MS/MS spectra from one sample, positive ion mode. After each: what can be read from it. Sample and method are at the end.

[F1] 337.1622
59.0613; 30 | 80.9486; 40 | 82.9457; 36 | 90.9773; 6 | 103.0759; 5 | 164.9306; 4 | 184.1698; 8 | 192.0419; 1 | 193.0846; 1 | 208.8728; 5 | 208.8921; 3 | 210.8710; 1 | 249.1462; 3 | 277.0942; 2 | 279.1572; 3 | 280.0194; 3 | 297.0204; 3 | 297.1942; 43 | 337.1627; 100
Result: Ion formula probably C16H26NaO6+. Another ion of the same compound would help confirm this. Some main peaks are unassigned, so the spectrum may be mixed. Elutes at 0.8 min.

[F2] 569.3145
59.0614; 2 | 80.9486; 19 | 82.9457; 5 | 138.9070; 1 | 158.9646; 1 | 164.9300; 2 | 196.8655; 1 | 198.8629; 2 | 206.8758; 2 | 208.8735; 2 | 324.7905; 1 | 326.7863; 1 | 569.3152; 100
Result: Ion formula probably C24H50NaO13+. Another ion of the same compound would help confirm this. Elutes at 0.7 min.

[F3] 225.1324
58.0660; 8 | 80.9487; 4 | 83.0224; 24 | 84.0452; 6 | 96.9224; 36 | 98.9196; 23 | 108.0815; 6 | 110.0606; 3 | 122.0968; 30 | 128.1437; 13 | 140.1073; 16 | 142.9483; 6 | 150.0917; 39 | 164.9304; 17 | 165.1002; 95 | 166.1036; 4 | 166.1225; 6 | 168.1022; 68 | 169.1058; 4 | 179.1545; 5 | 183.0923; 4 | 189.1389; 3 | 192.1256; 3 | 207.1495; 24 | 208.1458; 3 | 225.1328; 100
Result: Fragments with one fitting formula: 84.0452 C4H6NO+. Elutes at 0.8 min.

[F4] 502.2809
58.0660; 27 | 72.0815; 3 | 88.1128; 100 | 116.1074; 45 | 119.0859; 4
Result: Fragments with one fitting formula: 116.1074 C6H14NO+, 88.1128 C5H14N+. Ranked ion formulas (unconfirmed): C28H40NO7+ 0.65. Elutes at 0.9 min.

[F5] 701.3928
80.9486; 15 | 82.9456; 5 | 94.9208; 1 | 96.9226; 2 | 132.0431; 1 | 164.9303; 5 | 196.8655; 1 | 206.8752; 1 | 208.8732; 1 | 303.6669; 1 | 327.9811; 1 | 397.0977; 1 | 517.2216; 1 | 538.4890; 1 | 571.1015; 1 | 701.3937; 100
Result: Ion formula probably C30H62NaO16+. Another ion of the same compound would help confirm this. Elutes at 0.8 min.

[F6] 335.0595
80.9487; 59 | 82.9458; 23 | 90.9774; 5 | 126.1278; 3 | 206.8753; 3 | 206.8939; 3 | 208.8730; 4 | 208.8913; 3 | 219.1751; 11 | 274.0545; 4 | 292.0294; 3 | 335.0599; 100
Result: Reads as inorganic or metal-containing ion. Elutes at 0.8 min.

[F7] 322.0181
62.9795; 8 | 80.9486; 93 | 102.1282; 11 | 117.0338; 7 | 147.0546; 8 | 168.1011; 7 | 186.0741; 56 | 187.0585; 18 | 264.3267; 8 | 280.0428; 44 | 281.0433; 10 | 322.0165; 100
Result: Reads as inorganic or metal-containing ion. This scan alone may not settle the call. Elutes at 0.8 min.

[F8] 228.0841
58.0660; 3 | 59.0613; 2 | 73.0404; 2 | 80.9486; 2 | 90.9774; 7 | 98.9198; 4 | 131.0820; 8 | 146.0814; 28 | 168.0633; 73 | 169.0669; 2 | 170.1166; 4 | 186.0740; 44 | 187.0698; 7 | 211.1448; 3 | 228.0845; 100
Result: Losses from the precursor: C2H2O to 186.0740, C2H4O2 to 168.0633. Fragments with one fitting formula: 146.0814 C6H12NO3+. Elutes at 0.7 min.

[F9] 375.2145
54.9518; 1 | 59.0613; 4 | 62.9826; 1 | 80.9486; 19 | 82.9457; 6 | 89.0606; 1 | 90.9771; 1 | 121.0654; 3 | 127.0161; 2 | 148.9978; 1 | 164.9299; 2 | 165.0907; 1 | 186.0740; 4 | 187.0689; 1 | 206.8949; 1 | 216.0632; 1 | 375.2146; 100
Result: Ion formula probably C20H32NaO5+. This scan alone may not settle the call. Elutes at 0.8 min.

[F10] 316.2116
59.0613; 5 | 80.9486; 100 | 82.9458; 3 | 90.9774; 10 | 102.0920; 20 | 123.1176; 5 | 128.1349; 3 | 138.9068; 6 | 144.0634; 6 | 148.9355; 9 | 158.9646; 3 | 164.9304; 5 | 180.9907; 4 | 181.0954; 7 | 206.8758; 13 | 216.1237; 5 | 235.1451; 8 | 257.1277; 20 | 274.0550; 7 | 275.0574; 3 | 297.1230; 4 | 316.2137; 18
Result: Ion formula probably C16H30NO5+. This scan alone may not settle the call. Some main peaks are unassigned, so the spectrum may be mixed. Elutes at 0.8 min.

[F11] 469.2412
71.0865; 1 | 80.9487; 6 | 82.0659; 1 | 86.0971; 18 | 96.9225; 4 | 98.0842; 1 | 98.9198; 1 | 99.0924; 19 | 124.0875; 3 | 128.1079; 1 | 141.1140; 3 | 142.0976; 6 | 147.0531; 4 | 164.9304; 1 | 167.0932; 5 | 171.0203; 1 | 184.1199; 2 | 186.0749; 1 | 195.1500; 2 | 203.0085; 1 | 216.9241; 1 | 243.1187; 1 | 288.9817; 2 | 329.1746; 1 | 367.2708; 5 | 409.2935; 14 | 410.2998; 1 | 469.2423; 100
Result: Fragments with one fitting formula: 167.0932 C7H11N4O+, 141.1140 C6H13N4+, 128.1079 C7H14NO+, 124.0875 C6H10N3+, 99.0924 C5H11N2+, 86.0971 C5H12N+. Often a marker: 86.0971 (leucine or isoleucine immonium); isomers are possible. Elutes at 0.8 min.

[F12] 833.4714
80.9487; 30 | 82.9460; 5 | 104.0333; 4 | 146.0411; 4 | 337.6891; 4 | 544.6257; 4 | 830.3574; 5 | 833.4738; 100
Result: Ion formula probably C36H74NaO19+. Another ion of the same compound would help confirm this. Elutes at 0.8 min.

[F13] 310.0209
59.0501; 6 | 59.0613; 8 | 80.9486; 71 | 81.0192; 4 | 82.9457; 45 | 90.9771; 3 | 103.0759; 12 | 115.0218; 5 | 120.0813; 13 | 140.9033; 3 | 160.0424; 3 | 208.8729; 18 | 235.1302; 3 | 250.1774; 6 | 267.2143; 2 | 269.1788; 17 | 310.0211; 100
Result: Fragments with one fitting formula: 103.0759 C5H11O2+. Elutes at 0.8 min.

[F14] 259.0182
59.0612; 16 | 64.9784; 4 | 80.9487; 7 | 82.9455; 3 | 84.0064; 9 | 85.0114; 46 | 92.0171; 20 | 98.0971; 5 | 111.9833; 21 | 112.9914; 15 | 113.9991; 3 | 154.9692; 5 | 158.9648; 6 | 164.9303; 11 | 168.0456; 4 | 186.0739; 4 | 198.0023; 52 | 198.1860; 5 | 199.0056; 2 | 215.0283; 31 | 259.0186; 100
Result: Likely formula C7H12N2O3S2 ([M+Na]+, ion C7H12N2NaO3S2+). Elutes at 0.8 min.
Chance of each structure for C7H12N2O3S2 [M+Na]+: NC(=O)CSSCC=CCOC(N)=O (in silico): 12%; none of these: 88%
Fragment ions: 59.0612 = C2H7N2+ loss of C5H5NaO3S2; 84.0064 = CH3NNaO2+ loss of C6H9NOS2; 85.0114 = C4H5S+ loss of C3H7N2NaO3S; 92.0171 = C2H6NOS+ loss of C5H6NNaO2S; 98.0971 = C6H12N+ loss of CNNaO3S2; 111.9833 = C2H3NNaOS+ loss of C5H9NO2S; 113.9991 = C2H5NNaOS+ loss of C5H7NO2S; 168.0456 = C6H11NNaOS+ loss of CHNO2S; 198.0023 = C6H9NNaOS2+ loss of CH3NO2; 259.0186 = precursor

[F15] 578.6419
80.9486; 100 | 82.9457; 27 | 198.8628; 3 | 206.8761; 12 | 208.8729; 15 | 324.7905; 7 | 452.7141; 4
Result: Reads as inorganic or metal-containing ion. Elutes at 0.7 min.

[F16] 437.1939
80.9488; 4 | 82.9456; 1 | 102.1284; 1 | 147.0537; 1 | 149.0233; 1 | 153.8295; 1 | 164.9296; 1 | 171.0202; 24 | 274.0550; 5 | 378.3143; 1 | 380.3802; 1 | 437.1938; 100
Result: Ion formula probably C24H30NaO6+. This scan alone may not settle the call. Elutes at 0.8 min.

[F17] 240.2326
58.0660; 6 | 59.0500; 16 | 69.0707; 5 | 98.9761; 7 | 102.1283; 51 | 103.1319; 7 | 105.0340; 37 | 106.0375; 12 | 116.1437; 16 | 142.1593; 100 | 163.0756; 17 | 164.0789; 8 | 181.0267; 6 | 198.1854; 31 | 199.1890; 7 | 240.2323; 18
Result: Ion formula probably C15H30NO+. Elutes at 0.9 min.
Fragment ions: 58.0660 = C3H8N+ loss of C12H22O; 59.0500 = C3H7O+ loss of C12H23N; 69.0707 = C5H9+ loss of C10H21NO; 102.1283 = C6H16N+ loss of C9H14O; 116.1437 = C7H18N+ loss of C8H12O; 142.1593 = C9H20N+ loss of C6H10O; 198.1854 = C12H24NO+ loss of C3H6; 240.2323 = precursor

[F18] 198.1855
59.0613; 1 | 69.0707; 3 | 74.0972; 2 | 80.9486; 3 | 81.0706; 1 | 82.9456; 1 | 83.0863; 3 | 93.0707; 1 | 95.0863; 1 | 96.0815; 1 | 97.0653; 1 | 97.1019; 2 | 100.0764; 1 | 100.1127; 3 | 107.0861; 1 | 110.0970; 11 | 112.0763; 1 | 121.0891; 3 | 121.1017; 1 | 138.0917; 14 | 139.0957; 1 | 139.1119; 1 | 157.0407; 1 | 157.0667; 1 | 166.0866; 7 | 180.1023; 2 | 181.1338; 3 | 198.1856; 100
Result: Ion formula probably C12H24NO+. Elutes at 0.8 min.

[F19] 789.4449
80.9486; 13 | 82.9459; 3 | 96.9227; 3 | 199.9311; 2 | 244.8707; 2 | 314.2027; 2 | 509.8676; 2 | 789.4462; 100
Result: Ion formula probably C34H70NaO18+. Another ion of the same compound would help confirm this. Elutes at 0.8 min.

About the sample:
Species: Homo sapiens
Preparation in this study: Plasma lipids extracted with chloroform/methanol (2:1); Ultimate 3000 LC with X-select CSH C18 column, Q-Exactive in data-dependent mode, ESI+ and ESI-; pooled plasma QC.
Study design: Plasma lipidomics to find lipid biomarkers for non-invasive diagnosis of malignant brain gliomas versus healthy controls. Untargeted LC-MS discovery cohort was analysed, with pooled plasma QC samples run throughout.
Method: positive mode (ESI+)
Material: plasma
Extract: chloroform/methanol (2:1)
Data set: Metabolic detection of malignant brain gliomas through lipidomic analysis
